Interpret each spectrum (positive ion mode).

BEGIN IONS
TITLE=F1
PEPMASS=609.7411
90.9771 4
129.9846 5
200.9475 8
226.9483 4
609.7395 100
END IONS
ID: Likely inorganic or metal-containing ion. Retention 10.4 min.

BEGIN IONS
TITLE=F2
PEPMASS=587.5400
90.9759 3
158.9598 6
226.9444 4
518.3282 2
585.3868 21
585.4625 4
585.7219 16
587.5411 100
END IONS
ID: Likely inorganic or metal-containing ion. A better scan would help confirm this. Retention 9.9 min.

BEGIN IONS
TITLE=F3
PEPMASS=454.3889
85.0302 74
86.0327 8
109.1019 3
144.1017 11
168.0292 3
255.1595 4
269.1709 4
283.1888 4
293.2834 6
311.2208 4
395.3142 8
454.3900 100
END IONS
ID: The ion is C27H52NO4+. Retention 7.6 min.

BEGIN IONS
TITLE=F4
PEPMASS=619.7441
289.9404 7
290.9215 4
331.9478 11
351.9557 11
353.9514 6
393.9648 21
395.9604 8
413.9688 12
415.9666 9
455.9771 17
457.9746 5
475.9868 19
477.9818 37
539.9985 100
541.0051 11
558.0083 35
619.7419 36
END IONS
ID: Likely inorganic or metal-containing ion. Retention 10.0 min.

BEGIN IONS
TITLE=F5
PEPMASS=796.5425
146.9810 6 C2H5NaO4P+
184.0715 100
185.0752 7
611.4614 6 C39H64O3P+
613.4792 12
614.4814 6
737.4697 11
738.4742 5
780.5490 7
782.5665 5
794.5253 8
795.0374 6
796.5409 12 precursor
END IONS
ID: Ion formula probably C42H80NNaO9P+. Another ion of the same compound would help confirm this. Retention 9.1 min.

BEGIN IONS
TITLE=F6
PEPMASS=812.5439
146.9819 7 C2H5NaO4P+
184.0728 100
185.0759 5
627.5344 4
629.4765 15
630.4806 6
751.5280 4 C41H77NaO8P+ loss of CH3NO2
753.4694 14 C39H71NaO10P+ loss of C3H9N
754.4722 6
810.5999 8
812.5431 16 precursor
END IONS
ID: Ion formula probably C42H80NNaO10P+. Retention 8.4 min.

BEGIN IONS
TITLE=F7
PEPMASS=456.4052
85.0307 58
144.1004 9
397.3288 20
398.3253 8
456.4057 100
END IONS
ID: The ion is C27H54NO4+. A better scan would help confirm this. Retention 8.1 min.

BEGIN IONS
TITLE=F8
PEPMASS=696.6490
311.2933 100 C20H39O2+
312.2950 21
693.4499 13
693.7893 15
694.1177 7
694.4581 4
696.6473 31 precursor
END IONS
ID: Ion formula probably C43H86NO5+. Retention 9.0 min.
Ranked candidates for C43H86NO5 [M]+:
  2-hydroxyethyl-methyl-bis(2-octadecanoyloxyethyl)azanium, CCCCCCCCCCCCCCCCCC(=O)OCC[N+](C)(CCO)CCOC(=O)CCCCCCCCCCCCCCCCC (48%)
  something else (52%)

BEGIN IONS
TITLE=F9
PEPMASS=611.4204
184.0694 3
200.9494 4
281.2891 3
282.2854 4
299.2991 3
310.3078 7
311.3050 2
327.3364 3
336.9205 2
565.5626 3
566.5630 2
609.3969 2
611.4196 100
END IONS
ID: Ion formula probably C33H60N2O6P+. A better scan would help confirm this. Retention 9.6 min.

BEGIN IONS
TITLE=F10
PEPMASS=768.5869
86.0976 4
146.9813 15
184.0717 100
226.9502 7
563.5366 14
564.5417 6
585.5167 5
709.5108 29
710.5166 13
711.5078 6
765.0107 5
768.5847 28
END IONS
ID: Ion formula probably C44H83NO7P+. A better scan would help confirm this. Retention 9.1 min.

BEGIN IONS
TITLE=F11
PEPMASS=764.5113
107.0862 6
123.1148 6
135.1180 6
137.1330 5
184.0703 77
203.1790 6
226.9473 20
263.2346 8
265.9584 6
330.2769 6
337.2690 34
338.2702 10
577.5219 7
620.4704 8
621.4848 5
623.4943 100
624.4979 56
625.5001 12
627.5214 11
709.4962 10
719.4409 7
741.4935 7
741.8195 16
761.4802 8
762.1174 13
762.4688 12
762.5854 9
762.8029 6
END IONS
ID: Precursor loses C2H8NO4P to 623.4943. Small ions: 107.0862 C8H11+. Formula: undetermined. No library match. Retention 9.9 min.

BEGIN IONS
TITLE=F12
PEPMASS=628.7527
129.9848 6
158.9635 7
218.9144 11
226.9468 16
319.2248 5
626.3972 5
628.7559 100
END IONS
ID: Likely inorganic or metal-containing ion. Retention 10.6 min.

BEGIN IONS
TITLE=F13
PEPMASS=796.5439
146.9798 5
184.0725 100
613.4780 15 C37H66NaO5+
614.4822 7
737.4720 16 C39H71NaO9P+ loss of C3H9N
738.4739 8
780.5537 8
794.5292 10
795.0390 6
796.5444 16 precursor
END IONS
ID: Ion formula probably C42H80NNaO9P+. Retention 9.0 min.

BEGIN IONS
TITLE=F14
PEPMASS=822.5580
86.0977 4
146.9798 4
184.0718 100
185.0752 7
637.4783 15
638.4794 5
639.4921 7 C41H68O3P+
761.4669 13
762.4775 8
763.4818 7
820.5416 11
822.5626 9 precursor
END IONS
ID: Ion formula probably C44H82NNaO9P+. Likely class: Glycerophospholipids. A better scan would help confirm this. Retention 9.1 min.

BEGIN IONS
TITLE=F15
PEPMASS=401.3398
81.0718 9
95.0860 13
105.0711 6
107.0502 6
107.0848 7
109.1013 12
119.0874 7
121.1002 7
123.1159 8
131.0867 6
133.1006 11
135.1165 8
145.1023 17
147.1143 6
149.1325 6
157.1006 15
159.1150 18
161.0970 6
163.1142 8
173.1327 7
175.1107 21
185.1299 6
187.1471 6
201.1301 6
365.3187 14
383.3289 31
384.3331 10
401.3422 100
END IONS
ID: The ion is C27H45O2+. A better scan would help confirm this. Retention 8.9 min.

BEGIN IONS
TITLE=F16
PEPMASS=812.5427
86.0979 7
146.9818 26 C2H5NaO4P+
184.0729 100
185.0759 5
605.5516 8 C39H73O4+
627.5350 12
628.5369 5
629.4771 57
630.4803 23
631.4836 6
751.5243 14 C41H77NaO8P+ loss of CH3NO2
752.5301 7
753.4698 50 C39H71NaO10P+ loss of C3H9N
754.4734 23
755.4753 5
810.5997 25
812.5432 44 precursor
END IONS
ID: Ion formula probably C42H80NNaO10P+. Retention 8.4 min.

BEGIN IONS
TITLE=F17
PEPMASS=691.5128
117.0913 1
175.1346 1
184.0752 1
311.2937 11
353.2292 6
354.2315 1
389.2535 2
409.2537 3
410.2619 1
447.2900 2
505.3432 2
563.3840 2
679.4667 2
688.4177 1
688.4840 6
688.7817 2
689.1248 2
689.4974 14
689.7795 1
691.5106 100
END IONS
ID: Ion formula probably C39H72NaO8+. A better scan would help confirm this. Retention 8.9 min.

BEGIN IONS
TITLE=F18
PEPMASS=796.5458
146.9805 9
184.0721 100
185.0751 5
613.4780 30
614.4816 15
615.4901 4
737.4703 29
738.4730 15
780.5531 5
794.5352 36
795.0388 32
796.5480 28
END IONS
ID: Ion formula probably C42H80NNaO9P+. Retention 9.0 min.

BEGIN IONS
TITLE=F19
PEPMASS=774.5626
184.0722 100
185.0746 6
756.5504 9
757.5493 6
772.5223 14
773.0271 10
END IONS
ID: The ion is C42H81NO9P+. A better scan would help confirm this. Retention 9.0 min.

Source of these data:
Sample origin: Mus musculus
Instrument: impact
Preparation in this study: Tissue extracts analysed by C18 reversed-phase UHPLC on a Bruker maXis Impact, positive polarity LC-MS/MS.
Method: C18 RP-UHPLC positive maXis Impact
Material: uterus
Treatment: Candida colonization
